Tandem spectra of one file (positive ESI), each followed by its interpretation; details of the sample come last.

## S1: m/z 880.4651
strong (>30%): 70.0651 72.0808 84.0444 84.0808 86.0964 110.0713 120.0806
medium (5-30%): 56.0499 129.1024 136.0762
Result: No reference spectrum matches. No confident formula. Low-mass fragments fit 136.0762 C8H10NO+, 129.1024 C6H13N2O+, 120.0806 C8H10N+, 110.0713 C5H8N3+, 86.0964 C5H12N+, 84.0808 C5H10N+, 84.0444 C4H6NO+, 72.0808 C4H10N+, 70.0651 C4H8N+, 56.0499 C3H6N+. tR 304 s.

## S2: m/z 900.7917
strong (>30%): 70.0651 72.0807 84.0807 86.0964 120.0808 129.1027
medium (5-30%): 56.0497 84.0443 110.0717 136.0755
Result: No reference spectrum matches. No confident formula. Low-mass fragments fit 136.0755 C8H10NO+, 129.1027 C6H13N2O+, 120.0808 C8H10N+, 86.0964 C5H12N+, 84.0807 C5H10N+, 84.0443 C4H6NO+, 72.0807 C4H10N+, 70.0651 C4H8N+, 56.0497 C3H6N+. tR 305 s.

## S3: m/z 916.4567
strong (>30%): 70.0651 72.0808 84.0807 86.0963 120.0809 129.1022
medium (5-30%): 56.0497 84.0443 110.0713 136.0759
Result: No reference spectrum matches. No confident formula. Low-mass fragments fit 136.0759 C8H10NO+, 129.1022 C6H13N2O+, 120.0809 C8H10N+, 110.0713 C5H8N3+, 86.0963 C5H12N+, 84.0807 C5H10N+, 84.0443 C4H6NO+, 72.0808 C4H10N+, 70.0651 C4H8N+, 56.0497 C3H6N+. tR 306 s.

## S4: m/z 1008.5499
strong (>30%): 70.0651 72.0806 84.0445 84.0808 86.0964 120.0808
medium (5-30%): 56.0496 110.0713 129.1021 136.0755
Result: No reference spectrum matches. No confident formula. Low-mass fragments fit 136.0755 C8H10NO+, 129.1021 C6H13N2O+, 120.0808 C8H10N+, 110.0713 C5H8N3+, 86.0964 C5H12N+, 84.0808 C5H10N+, 84.0445 C4H6NO+, 72.0806 C4H10N+, 70.0651 C4H8N+, 56.0496 C3H6N+. tR 306 s.

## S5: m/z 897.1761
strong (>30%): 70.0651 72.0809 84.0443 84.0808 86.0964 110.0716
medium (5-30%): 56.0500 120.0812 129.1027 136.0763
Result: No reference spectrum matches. No confident formula. Low-mass fragments fit 129.1027 C6H13N2O+, 120.0812 C8H10N+, 110.0716 C5H8N3+, 86.0964 C5H12N+, 84.0808 C5H10N+, 84.0443 C4H6NO+, 72.0809 C4H10N+, 70.0651 C4H8N+, 56.0500 C3H6N+. tR 309 s.

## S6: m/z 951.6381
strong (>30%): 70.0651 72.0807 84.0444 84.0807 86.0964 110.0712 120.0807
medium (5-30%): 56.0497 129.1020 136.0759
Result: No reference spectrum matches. No confident formula. Low-mass fragments fit 136.0759 C8H10NO+, 129.1020 C6H13N2O+, 120.0807 C8H10N+, 110.0712 C5H8N3+, 86.0964 C5H12N+, 84.0807 C5H10N+, 84.0444 C4H6NO+, 72.0807 C4H10N+, 70.0651 C4H8N+, 56.0497 C3H6N+. tR 314 s.

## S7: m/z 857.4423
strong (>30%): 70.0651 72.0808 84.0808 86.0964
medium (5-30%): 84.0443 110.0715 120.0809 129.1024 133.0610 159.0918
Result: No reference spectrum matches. No confident formula. Low-mass fragments fit 159.0918 C10H11N2+, 129.1024 C6H13N2O+, 120.0809 C8H10N+, 110.0715 C5H8N3+, 86.0964 C5H12N+, 84.0808 C5H10N+, 84.0443 C4H6NO+, 72.0808 C4H10N+, 70.0651 C4H8N+. tR 319 s.

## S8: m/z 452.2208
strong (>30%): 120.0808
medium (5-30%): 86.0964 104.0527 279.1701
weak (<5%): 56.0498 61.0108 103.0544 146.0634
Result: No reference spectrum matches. Formula candidates: C22H34N3O5S+ 0.52. If right, neutral C22H33N3O5S, [M+H]+. Assuming C22H34N3O5S+: main product ions: 279.1701 C15H23N2O3+, 120.0808 C8H10N+, 104.0527 C4H10NS+, 86.0964 C5H12N+, 61.0108 C2H5S+. tR 324 s.

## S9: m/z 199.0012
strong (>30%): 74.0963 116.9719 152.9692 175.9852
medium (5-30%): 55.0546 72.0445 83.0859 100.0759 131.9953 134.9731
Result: Likely inorganic or metal-containing ion. tR 346 s.

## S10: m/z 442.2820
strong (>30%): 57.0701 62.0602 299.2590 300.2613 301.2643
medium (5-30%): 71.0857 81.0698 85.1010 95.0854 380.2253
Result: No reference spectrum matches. No confident formula. Low-mass fragments fit 95.0854 C7H11+, 85.1010 C6H13+, 81.0698 C6H9+, 71.0857 C5H11+, 62.0602 C2H8NO+, 57.0701 C4H9+. tR 429 s.

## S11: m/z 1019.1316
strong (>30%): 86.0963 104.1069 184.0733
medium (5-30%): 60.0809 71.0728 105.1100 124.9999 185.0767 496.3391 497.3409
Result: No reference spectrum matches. No confident formula. Low-mass fragments fit 104.1069 C5H14NO+, 86.0963 C5H12N+, 60.0809 C3H10N+. tR 455 s.

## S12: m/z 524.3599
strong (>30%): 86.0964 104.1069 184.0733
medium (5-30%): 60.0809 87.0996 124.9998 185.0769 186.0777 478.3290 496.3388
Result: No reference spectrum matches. No confident formula. Low-mass fragments fit 104.1069 C5H14NO+, 86.0964 C5H12N+, 60.0809 C3H10N+. tR 458 s.

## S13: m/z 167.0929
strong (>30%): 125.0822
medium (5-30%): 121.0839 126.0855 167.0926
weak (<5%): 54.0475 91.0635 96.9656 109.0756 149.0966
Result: Likely formula C7H10N4O ([M+H]+, ion C7H11N4O+). This scan alone may not settle the call. tR 552 s.
Assigned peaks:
- 109.0756 = C6H9N2+ loss of CH2N2O
- 125.0822 = C5H9N4+ loss of C2H2O
- 167.0926 = precursor

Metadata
Species: Mus musculus
Instrument: Q Exactive
Material: cecum
Extract: 70% methanol
Title: BAAT knockout mouse metabolome
